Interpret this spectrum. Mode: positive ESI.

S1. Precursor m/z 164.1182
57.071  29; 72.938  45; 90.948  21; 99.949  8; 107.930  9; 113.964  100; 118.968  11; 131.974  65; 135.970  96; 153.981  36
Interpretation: The ion is C9H14N3+. A better scan would help confirm this. Some main peaks are unassigned, so the spectrum may be mixed. Observed at 17 s.

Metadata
Source given for the study: environmental samples
Acquired on: Q Exactive
Study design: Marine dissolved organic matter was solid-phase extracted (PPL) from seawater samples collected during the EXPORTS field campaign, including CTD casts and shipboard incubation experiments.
Method: LC-MS/MS positive mode, Q Exactive
Setting: CTD cast seawater
Material: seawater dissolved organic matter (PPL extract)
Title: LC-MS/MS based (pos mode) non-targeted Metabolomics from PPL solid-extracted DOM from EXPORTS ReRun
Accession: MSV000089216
